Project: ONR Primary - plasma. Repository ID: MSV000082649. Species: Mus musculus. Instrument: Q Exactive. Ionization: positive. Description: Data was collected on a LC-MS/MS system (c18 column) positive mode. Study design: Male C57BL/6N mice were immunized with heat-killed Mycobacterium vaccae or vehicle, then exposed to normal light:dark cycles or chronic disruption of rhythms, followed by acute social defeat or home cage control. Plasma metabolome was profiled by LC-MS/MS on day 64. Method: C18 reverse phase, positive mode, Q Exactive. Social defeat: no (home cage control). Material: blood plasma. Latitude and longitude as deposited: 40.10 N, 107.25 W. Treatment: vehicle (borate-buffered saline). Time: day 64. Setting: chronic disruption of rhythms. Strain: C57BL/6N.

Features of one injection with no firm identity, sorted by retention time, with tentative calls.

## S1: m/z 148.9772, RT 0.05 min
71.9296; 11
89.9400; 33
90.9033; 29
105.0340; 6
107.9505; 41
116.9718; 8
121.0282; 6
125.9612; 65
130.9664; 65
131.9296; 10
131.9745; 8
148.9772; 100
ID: Likely inorganic or metal-containing ion. (p = 0.80)

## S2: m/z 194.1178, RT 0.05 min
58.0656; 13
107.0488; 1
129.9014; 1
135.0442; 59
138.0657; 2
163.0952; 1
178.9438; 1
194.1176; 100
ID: [M]+ of C11H16NO2; best candidate, uncertain: (4-carboxyphenyl)methyl-trimethylazanium, C[N+](C)(C)Cc1ccc(C(=O)O)cc1. (p = 0.58).
Peak formulas, by exact mass: 58.0656 C3H8N+; 135.0442 C8H7O2+ (C3H9N lost); 194.1176 C11H16NO2+ (precursor)
Candidates for C11H16NO2 [M]+, with the chance of each: (4-carboxyphenyl)methyl-trimethylazanium, C[N+](C)(C)Cc1ccc(C(=O)O)cc1: 0.58; (3-carboxyphenyl)methyl-trimethylazanium, C[N+](C)(C)Cc1cccc(C(=O)O)c1: 0.06; something else: 0.36

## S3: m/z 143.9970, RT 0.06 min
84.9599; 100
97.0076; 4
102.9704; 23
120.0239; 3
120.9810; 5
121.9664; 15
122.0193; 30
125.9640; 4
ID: Likely inorganic or metal-containing ion. This scan alone may not settle the call. (p = 0.78)

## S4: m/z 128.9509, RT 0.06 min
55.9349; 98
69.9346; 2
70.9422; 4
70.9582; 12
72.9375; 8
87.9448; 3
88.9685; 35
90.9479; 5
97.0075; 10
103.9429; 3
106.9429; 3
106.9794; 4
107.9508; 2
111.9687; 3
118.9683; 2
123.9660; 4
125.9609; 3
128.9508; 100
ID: Likely inorganic or metal-containing ion. (p = 0.80)

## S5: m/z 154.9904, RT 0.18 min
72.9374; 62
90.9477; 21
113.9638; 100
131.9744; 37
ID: Likely inorganic or metal-containing ion. (p = 0.80)

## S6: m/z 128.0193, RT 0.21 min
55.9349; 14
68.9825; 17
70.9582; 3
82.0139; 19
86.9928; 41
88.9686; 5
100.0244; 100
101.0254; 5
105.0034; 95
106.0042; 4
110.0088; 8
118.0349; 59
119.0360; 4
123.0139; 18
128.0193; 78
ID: Reads as magnesium adduct ion (MgC3H6NO3+). (p = 0.73)

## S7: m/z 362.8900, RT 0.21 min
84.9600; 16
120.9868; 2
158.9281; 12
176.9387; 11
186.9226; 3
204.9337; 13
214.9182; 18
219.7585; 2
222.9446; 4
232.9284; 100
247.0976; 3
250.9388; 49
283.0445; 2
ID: Likely inorganic or metal-containing ion. (p = 0.80)

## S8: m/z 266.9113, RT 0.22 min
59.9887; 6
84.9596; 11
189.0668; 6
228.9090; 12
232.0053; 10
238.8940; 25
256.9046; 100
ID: Likely inorganic or metal-containing ion. (p = 0.80)

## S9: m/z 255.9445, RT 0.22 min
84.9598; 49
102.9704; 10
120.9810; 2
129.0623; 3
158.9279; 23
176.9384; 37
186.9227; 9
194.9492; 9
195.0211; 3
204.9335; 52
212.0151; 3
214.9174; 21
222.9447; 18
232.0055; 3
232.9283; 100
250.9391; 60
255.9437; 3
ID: Likely inorganic or metal-containing ion. (p = 0.80)

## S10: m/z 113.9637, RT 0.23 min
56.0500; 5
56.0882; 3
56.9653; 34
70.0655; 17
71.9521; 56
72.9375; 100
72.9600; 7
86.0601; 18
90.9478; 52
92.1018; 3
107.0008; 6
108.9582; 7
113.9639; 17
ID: Reads as iron adduct ion (FeC2H4NO+). (p = 0.97)

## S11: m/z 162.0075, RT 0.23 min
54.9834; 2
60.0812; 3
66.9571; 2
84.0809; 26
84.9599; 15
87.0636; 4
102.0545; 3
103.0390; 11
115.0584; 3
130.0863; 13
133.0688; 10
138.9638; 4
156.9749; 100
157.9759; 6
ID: Likely inorganic or metal-containing ion. (p = 0.80)

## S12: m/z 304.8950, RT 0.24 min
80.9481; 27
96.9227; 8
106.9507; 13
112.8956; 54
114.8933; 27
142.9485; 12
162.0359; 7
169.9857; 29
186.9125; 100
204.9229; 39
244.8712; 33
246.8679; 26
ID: Likely inorganic or metal-containing ion. (p = 0.80)

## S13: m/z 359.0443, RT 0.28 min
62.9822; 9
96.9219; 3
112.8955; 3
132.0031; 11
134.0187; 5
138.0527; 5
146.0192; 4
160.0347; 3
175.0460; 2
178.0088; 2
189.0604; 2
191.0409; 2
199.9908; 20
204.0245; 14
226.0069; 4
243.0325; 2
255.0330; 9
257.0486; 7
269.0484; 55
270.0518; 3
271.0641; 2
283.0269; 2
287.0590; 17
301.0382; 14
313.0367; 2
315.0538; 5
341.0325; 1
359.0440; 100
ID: Tentative formulas, best first: C15H11N4O5S+, score 0.40.

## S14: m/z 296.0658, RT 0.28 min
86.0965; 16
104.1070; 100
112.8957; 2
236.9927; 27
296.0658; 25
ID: Likely Glycero-3-phosphocholine, C[N+](C)(C)CCOP(=O)([O-])OCC(O)CO (C8H20NO6P, [M+K]+). (p = 0.78).
Peak formulas, by exact mass: 86.0965 C5H12N+; 104.1070 C5H14NO+ choline; 236.9927 C5H11KO6P+ (*CCOP(=O)([O-])OCC(O)CO); 296.0658 C8H20KNO6P+ (precursor)
Candidates for C8H20NO6P [M+K]+, with the chance of each: Glycero-3-phosphocholine, C[N+](C)(C)CCOP(=O)([O-])OCC(O)CO: 0.78; something else: 0.22

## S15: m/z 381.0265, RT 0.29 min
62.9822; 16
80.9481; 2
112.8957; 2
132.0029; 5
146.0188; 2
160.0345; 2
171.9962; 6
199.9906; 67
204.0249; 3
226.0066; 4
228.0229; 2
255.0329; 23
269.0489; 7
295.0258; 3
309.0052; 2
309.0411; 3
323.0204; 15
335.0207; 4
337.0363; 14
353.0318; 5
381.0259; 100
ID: Best ion formula, uncertain: C14H10ClF4N2O4+. (p = 0.64).
Peak formulas, by exact mass: 132.0029 C2H5ClF2NO+; 171.9962 C7H4ClFNO+; 226.0066 C10H6ClFNO2+; 255.0329 C11H9ClFN2O2+; 269.0489 C12H9F2NO4+•; 309.0411 C12H10ClF4N2O+ (C2O3 lost); 323.0204 C12H8ClF4N2O2+ (C2H2O2 lost); 335.0207 C13H8ClF4N2O2+ (CH2O2 lost); 337.0363 C13H10ClF4N2O2+ (CO2 lost); 353.0318 C13H10ClF4N2O3+ (CO lost); 381.0259 C14H10ClF4N2O4+ (precursor)
Candidates for C14H9ClF4N2O4 [M+H]+, with the chance of each: flufenpyr, Cc1c(C(F)(F)F)cnn(-c2cc(OCC(=O)O)c(Cl)cc2F)c1=O: 0.23; something else: 0.77

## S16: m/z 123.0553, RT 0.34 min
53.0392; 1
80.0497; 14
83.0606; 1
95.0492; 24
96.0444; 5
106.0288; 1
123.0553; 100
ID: Ion formula C6H7N2O+; adduct and structure open.

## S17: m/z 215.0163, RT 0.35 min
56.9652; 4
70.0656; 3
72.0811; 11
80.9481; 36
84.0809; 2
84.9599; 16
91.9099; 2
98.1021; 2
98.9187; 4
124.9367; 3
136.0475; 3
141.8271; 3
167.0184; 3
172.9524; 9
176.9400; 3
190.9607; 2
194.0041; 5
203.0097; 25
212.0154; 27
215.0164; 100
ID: Best ion formula, uncertain: C6H8NaO7+. The call may need more than this one scan. Some main peaks are unassigned, so the spectrum may be mixed.

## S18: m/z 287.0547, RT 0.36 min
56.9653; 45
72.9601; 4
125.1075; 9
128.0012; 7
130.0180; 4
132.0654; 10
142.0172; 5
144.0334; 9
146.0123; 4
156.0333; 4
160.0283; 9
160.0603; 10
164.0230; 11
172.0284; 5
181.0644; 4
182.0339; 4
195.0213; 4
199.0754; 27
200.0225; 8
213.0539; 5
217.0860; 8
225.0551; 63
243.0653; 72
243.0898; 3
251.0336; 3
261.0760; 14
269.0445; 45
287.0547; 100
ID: Precursor loses H2O to 269.0445, CO2 to 243.0653. Fragments with one fitting formula: 132.0654 C5H10NO3+.

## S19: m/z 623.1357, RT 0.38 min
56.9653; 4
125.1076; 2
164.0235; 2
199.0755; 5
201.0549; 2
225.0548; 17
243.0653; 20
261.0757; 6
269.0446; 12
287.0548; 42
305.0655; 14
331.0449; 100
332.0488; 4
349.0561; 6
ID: Tentative formulas, best first: C26H27N2O16+, score 0.36.
